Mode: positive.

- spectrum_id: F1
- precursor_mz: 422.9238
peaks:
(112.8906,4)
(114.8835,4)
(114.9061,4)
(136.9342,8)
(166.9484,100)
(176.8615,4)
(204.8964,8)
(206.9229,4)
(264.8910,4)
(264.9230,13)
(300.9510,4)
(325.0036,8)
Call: Reads as inorganic or metal-containing ion. Retention 4.1 min.

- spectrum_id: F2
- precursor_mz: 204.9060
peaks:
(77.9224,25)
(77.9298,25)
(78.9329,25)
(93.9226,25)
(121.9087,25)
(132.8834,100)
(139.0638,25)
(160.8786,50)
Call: Reads as inorganic or metal-containing ion. Retention 4.1 min.

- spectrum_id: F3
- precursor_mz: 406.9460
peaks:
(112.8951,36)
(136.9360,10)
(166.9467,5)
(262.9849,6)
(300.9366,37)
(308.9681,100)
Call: Reads as inorganic or metal-containing ion. A better scan would help confirm this. Retention 4.1 min.

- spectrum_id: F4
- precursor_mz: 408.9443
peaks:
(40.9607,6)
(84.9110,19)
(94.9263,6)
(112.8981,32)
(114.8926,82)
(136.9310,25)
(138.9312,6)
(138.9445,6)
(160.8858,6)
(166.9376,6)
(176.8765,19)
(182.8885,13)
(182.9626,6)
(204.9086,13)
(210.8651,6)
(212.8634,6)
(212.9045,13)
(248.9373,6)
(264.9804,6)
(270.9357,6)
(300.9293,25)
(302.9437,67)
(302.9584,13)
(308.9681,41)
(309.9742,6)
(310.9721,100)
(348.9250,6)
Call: Reads as inorganic or metal-containing ion. Retention 4.1 min.

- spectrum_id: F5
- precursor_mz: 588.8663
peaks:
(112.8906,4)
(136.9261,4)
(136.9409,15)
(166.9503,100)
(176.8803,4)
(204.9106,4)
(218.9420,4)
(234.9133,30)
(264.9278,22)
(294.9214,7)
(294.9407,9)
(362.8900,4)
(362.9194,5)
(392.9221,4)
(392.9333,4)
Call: Reads as inorganic or metal-containing ion. Retention 4.1 min.

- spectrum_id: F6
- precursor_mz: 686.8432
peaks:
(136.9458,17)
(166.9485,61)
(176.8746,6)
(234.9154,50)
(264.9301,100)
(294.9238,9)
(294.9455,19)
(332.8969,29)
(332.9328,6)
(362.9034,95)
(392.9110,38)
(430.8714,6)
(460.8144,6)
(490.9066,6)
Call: Reads as inorganic or metal-containing ion. Retention 4.1 min.

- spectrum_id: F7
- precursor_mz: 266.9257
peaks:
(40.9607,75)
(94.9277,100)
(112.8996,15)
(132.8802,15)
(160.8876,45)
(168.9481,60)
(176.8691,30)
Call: Reads as inorganic or metal-containing ion. Retention 4.1 min.

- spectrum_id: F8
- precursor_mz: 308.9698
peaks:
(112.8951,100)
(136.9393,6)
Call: Reads as inorganic or metal-containing ion. Retention 4.1 min.

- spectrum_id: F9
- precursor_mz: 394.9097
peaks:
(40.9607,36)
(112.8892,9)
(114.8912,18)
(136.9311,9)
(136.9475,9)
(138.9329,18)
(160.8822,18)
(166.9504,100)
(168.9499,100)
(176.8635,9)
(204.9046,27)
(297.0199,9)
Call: Reads as inorganic or metal-containing ion. Retention 4.1 min.

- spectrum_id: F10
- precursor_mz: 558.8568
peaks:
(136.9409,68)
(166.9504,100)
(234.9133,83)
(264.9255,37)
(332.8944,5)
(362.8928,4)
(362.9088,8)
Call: Reads as inorganic or metal-containing ion. Retention 4.1 min.

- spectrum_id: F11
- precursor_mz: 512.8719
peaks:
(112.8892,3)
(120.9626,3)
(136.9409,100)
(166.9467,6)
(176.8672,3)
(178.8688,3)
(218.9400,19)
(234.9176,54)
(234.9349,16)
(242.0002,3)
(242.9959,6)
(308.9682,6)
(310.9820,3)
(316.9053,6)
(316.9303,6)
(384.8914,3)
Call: Reads as inorganic or metal-containing ion. A better scan would help confirm this. Retention 4.1 min.

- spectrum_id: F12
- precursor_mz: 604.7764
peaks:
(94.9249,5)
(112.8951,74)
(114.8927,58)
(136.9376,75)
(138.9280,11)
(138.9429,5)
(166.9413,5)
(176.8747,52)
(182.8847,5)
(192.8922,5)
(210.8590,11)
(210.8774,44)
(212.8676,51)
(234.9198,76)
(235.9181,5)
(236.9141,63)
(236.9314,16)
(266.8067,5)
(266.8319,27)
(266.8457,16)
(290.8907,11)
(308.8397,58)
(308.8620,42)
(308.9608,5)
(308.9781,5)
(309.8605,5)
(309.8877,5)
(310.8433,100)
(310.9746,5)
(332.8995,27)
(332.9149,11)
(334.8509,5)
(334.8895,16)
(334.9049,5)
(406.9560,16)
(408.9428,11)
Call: Reads as inorganic or metal-containing ion. Retention 4.1 min.

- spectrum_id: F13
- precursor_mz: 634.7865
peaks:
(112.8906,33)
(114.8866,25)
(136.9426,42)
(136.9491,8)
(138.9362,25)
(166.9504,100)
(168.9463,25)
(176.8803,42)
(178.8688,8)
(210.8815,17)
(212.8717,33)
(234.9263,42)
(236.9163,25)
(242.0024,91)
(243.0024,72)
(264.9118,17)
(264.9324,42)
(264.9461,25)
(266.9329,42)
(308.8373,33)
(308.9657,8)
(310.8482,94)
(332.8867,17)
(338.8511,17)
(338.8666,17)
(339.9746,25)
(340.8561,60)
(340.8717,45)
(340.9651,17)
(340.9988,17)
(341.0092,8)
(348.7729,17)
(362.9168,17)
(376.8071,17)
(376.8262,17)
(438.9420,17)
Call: Reads as inorganic or metal-containing ion. Retention 4.1 min.

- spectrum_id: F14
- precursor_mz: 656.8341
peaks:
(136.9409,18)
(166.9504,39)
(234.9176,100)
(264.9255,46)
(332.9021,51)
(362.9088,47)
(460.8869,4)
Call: Reads as inorganic or metal-containing ion. Retention 4.1 min.

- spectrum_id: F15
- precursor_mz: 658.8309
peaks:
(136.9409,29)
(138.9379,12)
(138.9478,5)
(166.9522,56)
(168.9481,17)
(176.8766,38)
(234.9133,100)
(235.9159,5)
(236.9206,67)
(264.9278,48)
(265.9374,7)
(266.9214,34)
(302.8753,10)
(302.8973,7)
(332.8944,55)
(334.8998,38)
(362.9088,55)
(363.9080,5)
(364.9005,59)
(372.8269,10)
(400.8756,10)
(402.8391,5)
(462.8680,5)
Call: Reads as inorganic or metal-containing ion. Retention 4.1 min.

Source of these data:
Source: Homo sapiens
Instrument: ABI Sciex 6600 TripleTOF
Study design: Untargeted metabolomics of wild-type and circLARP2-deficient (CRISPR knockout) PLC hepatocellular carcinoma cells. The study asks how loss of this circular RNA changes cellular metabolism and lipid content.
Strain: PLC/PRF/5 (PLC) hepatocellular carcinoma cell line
Genotype: circLARP2 knockout
Material: Cultured cells
Sample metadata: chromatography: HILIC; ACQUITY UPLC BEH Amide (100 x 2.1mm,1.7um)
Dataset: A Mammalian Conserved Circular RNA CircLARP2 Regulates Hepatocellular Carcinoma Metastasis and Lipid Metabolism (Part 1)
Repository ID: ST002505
